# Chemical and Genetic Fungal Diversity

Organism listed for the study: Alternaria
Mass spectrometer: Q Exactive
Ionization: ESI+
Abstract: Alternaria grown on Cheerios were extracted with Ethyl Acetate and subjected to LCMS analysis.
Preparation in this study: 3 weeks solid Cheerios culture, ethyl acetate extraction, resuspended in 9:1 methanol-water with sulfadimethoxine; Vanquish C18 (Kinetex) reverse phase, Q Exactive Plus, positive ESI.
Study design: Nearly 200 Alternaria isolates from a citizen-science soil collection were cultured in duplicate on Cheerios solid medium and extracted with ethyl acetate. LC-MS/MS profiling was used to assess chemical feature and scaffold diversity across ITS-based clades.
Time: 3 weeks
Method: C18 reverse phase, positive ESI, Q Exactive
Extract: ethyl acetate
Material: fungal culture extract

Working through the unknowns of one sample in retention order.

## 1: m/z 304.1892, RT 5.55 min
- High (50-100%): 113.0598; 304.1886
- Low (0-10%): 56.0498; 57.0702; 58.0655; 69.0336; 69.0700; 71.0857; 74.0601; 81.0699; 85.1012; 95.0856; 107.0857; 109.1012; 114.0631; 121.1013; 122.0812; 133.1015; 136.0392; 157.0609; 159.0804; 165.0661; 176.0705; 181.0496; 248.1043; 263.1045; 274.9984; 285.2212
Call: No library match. Formula: undetermined. Small ions: 122.0812 C4H12NO3+, 113.0598 C6H9O2+.

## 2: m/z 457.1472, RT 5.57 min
- High (50-100%): 359.0737 [C16H16NaO8+ (C6H10O lost)]; 457.1470 [precursor]
- Mid (10-50%): 189.0523 [C9H10NaO3+]; 193.0110 [C7H6NaO5+]; 360.0772
- Low (0-10%): 55.0546; 67.0545; 69.0700; 81.0699; 83.0491; 95.0492 [C6H7O+]; 95.0856; 107.0855; 109.1012; 119.0856; 121.1012; 123.1168; 130.0656; 147.1167; 159.1168; 161.1328; 163.0735; 177.0883; 181.0108 [C6H6NaO5+]; 207.0997; 231.1021; 341.0628; 356.3163
Call: C22H26NaO9+; most likely C22H26O9 as [M+Na]+. No structure assigned. Estimated probability 0.75.

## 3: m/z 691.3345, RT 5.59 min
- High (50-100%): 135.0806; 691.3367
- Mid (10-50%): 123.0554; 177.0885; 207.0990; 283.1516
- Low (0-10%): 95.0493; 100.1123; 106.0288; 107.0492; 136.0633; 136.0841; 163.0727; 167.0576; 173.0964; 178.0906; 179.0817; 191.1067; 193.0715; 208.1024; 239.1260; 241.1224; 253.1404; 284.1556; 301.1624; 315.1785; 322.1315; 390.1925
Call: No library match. Formula: undetermined. Small ions: 135.0806 C9H11O+, 123.0554 C6H7N2O+, 107.0492 C7H7O+.

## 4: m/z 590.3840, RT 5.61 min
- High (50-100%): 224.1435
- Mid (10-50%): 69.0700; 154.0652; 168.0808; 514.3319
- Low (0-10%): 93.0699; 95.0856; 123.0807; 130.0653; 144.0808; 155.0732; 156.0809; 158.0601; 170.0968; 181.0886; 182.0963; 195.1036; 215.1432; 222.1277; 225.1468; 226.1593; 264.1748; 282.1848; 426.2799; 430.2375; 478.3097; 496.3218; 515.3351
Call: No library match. Formula candidates: C37H52NO5+ (score 0.71, explains 90%). If C37H52NO5+: assigned ions: 514.3319 C34H44NO3+, 496.3218 C34H42NO2+, 426.2799 C30H36NO+, 224.1435 C16H18N+, 182.0963 C13H12N+, 168.0808 C12H10N+, 156.0809 C11H10N+, 154.0652 C11H8N+, 69.0700 C5H9+.

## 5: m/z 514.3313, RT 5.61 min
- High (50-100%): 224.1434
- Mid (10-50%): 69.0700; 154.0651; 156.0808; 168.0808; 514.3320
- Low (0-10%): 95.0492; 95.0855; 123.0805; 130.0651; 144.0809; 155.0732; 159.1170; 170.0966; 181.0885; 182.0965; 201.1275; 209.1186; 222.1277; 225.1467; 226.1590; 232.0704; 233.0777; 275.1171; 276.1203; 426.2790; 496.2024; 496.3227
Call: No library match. Formula candidates: C34H44NO3+ (score 0.83, explains 86%). If right, neutral C34H43NO3, [M+H]+. If C34H44NO3+: fragment formulas: 224.1434 C16H18N+, 182.0965 C13H12N+, 168.0808 C12H10N+, 156.0808 C11H10N+, 154.0651 C11H8N+, 69.0700 C5H9+.

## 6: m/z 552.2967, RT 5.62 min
- High (50-100%): 107.0492 [C7H7O+]; 534.2854 [C32H40NO6+ (H2O lost)]
- Mid (10-50%): 161.1325 [C12H17+]; 163.1481 [C12H19+]; 187.1483 [C14H19+]; 205.1588 [C14H21O+]; 489.2637 [C31H37O5+ (CH5NO2 lost)]; 491.2791 [C31H39O5+ (CH3NO2 lost)]; 516.2753 [C32H38NO5+ (2 H2O lost)]; 535.2884
- Low (0-10%): 81.0699 [C6H9+]; 95.0856 [C7H11+]; 107.0856 [C8H11+]; 109.1012 [C8H13+]; 119.0855 [C9H11+]; 121.1014 [C9H13+]; 123.1169 [C9H15+]; 133.1013 [C10H13+]; 149.0596 [C9H9O2+]; 202.0861 [C12H12NO2+]; 232.0969 [C13H14NO3+]; 267.1742 [C19H23O+]; 269.1162; 456.2531 [C30H34NO3+ (C2H8O4 lost)]; 471.2529 [C31H35O4+ (CH7NO3 lost)]; 473.2701 [C31H37O4+ (CH5NO3 lost)]; 474.2648 [C30H36NO4+ (C2H6O3 lost)]; 498.2638 [C32H36NO4+ (3 H2O lost)]
Call: Ion formula probably C32H42NO7+. This ion alone may not settle the call. Estimated probability 0.66.

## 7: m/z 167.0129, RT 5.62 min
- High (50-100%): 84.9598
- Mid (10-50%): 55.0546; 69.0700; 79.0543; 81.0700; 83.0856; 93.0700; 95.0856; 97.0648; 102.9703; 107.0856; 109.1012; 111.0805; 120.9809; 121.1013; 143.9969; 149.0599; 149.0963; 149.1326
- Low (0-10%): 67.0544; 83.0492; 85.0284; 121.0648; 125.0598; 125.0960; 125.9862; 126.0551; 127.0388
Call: Reads as calcium adduct ion (CaC5H7N2O2+). This scan alone may not settle the call. Estimated probability 0.87.

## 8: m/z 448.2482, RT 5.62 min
- High (50-100%): 158.0602 [C10H8NO+]
- Mid (10-50%): 269.1902 [C19H25O+ (C9H9NO3 lost)]; 287.2007 [C19H27O2+ (C9H7NO2 lost)]; 288.2040; 429.3000
- Low (0-10%): 57.0702 [C4H9+]; 67.0543; 83.0492; 85.0648 [C5H9O+]; 95.0855 [C7H11+]; 113.0598 [C6H9O2+]; 116.0707 [C5H10NO2+]; 121.1014; 123.0805 [C8H11O+]; 130.0654; 133.0648; 147.1170; 159.0636; 159.1169 [C12H15+]; 161.1328; 214.1075; 215.1434 [C15H19O+]; 270.1937; 271.2053; 342.1850 [C24H24NO+ (C4H10O3 lost)]; 360.1969; 406.6686; 430.3031
Call: Ion formula probably C28H34NO4+. This ion alone may not settle the call. Estimated probability 0.71.

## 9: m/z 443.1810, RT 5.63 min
- High (50-100%): 399.1914 [C22H27N2O5+ (CO2 lost)]
- Mid (10-50%): 67.0544 [C5H7+]; 95.0492 [C6H7O+]; 100.1121 [C6H14N+]; 177.0887; 238.1075 [C12H16NO4+]; 265.1184 [C13H17N2O4+ (C10H10O3 lost)]; 400.1947
- Low (0-10%): 81.0700 [C6H9+]; 95.0856 [C7H11+]; 109.1011; 163.0731; 165.0890; 168.0784; 181.0729; 182.0816 [C9H12NO3+]; 183.0892; 194.0811 [C10H12NO3+]; 207.1003; 208.0976; 210.1120 [C11H16NO3+]; 214.1068 [C10H16NO4+]; 273.1234 [C15H17N2O3+ (C8H10O4 lost)]; 275.1030; 289.1177 [C15H17N2O4+ (C8H10O3 lost)]; 305.1490 [C16H21N2O4+ (C7H6O3 lost)]; 307.1291 [C15H19N2O5+ (C8H8O2 lost)]; 315.1333
Call: Ion formula probably C23H27N2O7+. This scan alone may not settle the call. Estimated probability 0.79.

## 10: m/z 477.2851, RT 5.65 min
- High (50-100%): 135.0806 [C9H11O+]; 209.1174 [C12H17O3+ from *C(C)(C)c1ccc(OCC(O)CO)cc1]
- Mid (10-50%): 173.0963 [C12H13O+]
- Low (0-10%): 55.0546; 57.0338; 57.0702; 101.0597; 101.0962; 107.0491; 119.0704; 136.0840; 161.0961; 174.0995; 191.1066; 210.1208; 235.1327; 253.1433; 309.2063; 331.1291; 341.1751; 409.1751; 437.1943
Call: [M+H]+ of C27H40O7, probably CCCCOCCOCC(O)COc1ccc(C(C)(C)c2ccc(OCC(O)CO)cc2)cc1. Likely class: Benzene and substituted derivatives. Estimated probability 0.74.
Candidates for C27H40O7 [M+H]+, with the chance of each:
CCCCOCCOCC(O)COc1ccc(C(C)(C)c2ccc(OCC(O)CO)cc2)cc1: 74%
other: 26%

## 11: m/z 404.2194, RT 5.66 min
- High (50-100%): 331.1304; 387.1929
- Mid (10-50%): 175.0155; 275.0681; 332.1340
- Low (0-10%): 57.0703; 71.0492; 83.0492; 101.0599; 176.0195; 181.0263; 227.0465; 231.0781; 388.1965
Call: Reads as metal adduct ion. Estimated probability 0.57.

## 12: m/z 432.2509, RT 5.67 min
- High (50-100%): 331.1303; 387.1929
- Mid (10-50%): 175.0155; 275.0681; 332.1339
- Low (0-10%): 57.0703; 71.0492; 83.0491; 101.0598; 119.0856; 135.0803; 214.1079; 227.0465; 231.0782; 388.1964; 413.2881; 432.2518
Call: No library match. Formula candidates: C21H39NO6P+ (score 0.47, explains 85%). Mass differences fit C2H7N to 387.1929. Small ions: 83.0491 C5H7O+.

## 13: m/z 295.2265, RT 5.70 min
- High (50-100%): 146.0237; 177.0659; 254.1003
- Mid (10-50%): 57.0702 [C4H9+]; 67.0544 [C5H7+]; 69.0700 [C5H9+]; 71.0856 [C5H11+]; 81.0699 [C6H9+]; 83.0492 [C5H7O+]; 83.0855 [C6H11+]; 93.0699 [C7H9+]; 95.0855 [C7H11+]; 99.0805 [C6H11O+ (C12H20O2 lost)]; 107.0855 [C8H11+ (C10H20O3 lost)]; 109.1012 [C8H13+ (C10H18O3 lost)]; 120.0444; 121.1013 [C9H13+ (C9H18O3 lost)]; 125.0961 [C8H13O+ (C10H18O2 lost)]; 135.1169 [C10H15+ (C8H16O3 lost)]; 147.1169 [C11H15+ (C7H16O3 lost)]; 151.1118 [C10H15O+ (C8H16O2 lost)]; 231.0842; 236.0708; 240.0896; 243.0940; 277.2162 [C18H29O2+ (H2O lost)]; 295.2271 [precursor]
- Low (0-10%): 161.1326 [C12H17+ (C6H14O3 lost)]
Call: The ion is C18H31O3+. Estimated probability 1.00.

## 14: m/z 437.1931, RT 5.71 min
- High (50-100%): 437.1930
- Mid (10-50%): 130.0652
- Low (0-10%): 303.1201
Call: Ion formula probably C24H30NaO6+. This ion alone may not settle the call.

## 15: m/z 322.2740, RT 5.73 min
- High (50-100%): 62.0603 [C2H8NO+]
- Mid (10-50%): 81.0700 [C6H9+]; 95.0856 [C7H11+]; 274.9987; 322.2742 [precursor]
- Low (0-10%): 57.0703; 67.0544 [C5H7+]; 69.0701; 71.0856; 79.0543; 93.0699 [C7H9+]; 107.0856 [C8H11+]; 109.1013 [C8H13+]; 119.0856; 121.1012 [C9H13+]; 123.1168; 135.1169; 145.1014; 149.1325; 159.1168; 163.1480; 165.0658; 177.1639; 243.2106 [C18H27+ (C2H9NO2 lost)]; 261.2215 [C18H29O+ (C2H7NO lost)]; 287.2007; 304.2641; 305.2480
Call: A weak lead: NAE 18:3, C20H35NO2, [M+H]+. Estimated probability 0.97.

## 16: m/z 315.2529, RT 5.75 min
- High (50-100%): 60.0447; 81.0700 [C6H9+]; 95.0856 [C7H11+]; 279.2320 [C18H31O2+ (2 H2O lost)]
- Mid (10-50%): 67.0544 [C5H7+]; 69.0700 [C5H9+]; 71.0856 [C5H11+]; 83.0856 [C6H11+]; 85.1012 [C6H13+]; 93.0700 [C7H9+]; 99.0805 [C6H11O+]; 107.0856 [C8H11+]; 109.1013 [C8H13+]; 113.0962 [C7H13O+]; 121.1012 [C9H13+ (C9H22O4 lost)]; 123.1169 [C9H15+ (C9H20O4 lost)]; 133.1013 [C10H13+ (C8H22O4 lost)]; 135.1170 [C10H15+ (C8H20O4 lost)]; 137.1326 [C10H17+ (C8H18O4 lost)]; 147.1169 [C11H15+ (C7H20O4 lost)]; 149.1326 [C11H17+ (C7H18O4 lost)]; 158.0813; 177.0884; 187.1329 [C10H19O3+ (C8H16O lost)]; 261.2217 [C18H29O+ (3 H2O lost)]; 280.2351; 280.2640; 298.2740
Call: A weak lead: FA 18:1;O2, C18H34O4, [M+H]+. Estimated probability 0.58.

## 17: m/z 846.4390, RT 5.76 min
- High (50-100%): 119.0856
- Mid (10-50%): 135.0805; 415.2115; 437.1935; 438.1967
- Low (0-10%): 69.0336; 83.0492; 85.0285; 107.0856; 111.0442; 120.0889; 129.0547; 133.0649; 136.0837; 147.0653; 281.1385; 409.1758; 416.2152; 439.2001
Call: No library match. Formula: undetermined. Small ions: 135.0805 C9H11O+, 119.0856 C9H11+.

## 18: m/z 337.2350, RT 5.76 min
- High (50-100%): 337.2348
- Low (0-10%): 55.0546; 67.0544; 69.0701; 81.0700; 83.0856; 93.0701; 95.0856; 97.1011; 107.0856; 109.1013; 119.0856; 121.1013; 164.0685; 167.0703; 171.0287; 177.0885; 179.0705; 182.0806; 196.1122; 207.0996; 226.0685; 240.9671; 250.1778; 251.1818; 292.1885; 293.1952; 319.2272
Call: Ion formula probably C18H34NaO4+. This scan alone may not settle the call.

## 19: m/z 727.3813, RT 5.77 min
- High (50-100%): 727.3814 [precursor]
- Mid (10-50%): 177.0884; 207.0990; 337.1594; 369.1855; 413.2119
- Low (0-10%): 208.1020; 221.1145; 253.1407; 261.1071 [C9H14N6NaO2+]; 283.1518; 293.1342; 305.1333; 310.1485 [C11H21N5NaO4+]; 338.1638; 349.1608; 351.1752; 367.1699; 370.1877; 381.1855; 383.2017; 414.2151; 590.2769; 622.3023 [C23H41N11NaO8+ (C4H11NO2 lost)]; 623.3062; 663.3307; 695.3553 [C26H48N12NaO9+ (CH4O lost)]; 696.3568
Call: Ion formula probably C27H52N12NaO10+. Estimated probability 0.52.
Candidates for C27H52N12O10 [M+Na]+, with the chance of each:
COCN(COC)c1nc(N(COC)COC)nc(N(COC)CN(COC)c2nc(N(COC)COC)nc(N(COC)COC)n2)n1: 46%
other: 54%
